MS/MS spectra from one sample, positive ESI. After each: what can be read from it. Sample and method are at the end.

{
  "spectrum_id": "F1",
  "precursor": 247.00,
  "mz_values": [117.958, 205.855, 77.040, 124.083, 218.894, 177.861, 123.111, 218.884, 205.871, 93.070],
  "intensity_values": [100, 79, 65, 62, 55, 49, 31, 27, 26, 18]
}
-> Likely inorganic or metal-containing ion. This scan alone may not settle the call. Elutes at 18.6 min.

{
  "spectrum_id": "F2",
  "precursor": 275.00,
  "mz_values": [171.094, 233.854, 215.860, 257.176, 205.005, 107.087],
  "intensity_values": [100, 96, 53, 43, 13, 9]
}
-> Likely inorganic or metal-containing ion. This scan alone may not settle the call. Elutes at 18.6 min.

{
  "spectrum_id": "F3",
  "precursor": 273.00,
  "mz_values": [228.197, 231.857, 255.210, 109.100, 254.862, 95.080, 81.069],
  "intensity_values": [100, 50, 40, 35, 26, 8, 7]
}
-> Likely inorganic or metal-containing ion. This scan alone may not settle the call. Elutes at 18.6 min.

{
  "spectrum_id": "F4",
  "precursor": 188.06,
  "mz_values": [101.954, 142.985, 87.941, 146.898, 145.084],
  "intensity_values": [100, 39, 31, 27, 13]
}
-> Likely inorganic or metal-containing ion. This scan alone may not settle the call. Elutes at 18.7 min.

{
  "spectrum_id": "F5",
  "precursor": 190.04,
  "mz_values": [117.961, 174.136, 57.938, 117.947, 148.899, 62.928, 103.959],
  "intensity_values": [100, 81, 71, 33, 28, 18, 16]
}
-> Likely inorganic or metal-containing ion. This scan alone may not settle the call. Elutes at 18.7 min.

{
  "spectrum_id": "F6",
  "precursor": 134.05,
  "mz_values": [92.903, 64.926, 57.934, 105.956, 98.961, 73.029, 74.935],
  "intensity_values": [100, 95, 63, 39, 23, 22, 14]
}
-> Likely inorganic or metal-containing ion. Elutes at 18.7 min.

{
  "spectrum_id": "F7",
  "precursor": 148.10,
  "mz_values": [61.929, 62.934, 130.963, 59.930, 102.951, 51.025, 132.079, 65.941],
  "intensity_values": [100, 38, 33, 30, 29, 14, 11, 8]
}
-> Likely inorganic or metal-containing ion. Elutes at 18.7 min.

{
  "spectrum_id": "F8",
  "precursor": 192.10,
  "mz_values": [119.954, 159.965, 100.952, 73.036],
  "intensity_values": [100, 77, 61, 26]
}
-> Likely inorganic or metal-containing ion. This scan alone may not settle the call. Elutes at 18.7 min.

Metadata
Organism or sample type: Mus musculus
MS platform: ABI Sciex 5600 TripleTOF
Study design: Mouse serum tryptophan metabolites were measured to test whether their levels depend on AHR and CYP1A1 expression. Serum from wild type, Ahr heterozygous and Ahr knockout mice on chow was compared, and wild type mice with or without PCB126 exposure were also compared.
Treatment: none (chow diet)
Genotype: Ahr heterozygous (Ahr+/-)
Material: serum
Run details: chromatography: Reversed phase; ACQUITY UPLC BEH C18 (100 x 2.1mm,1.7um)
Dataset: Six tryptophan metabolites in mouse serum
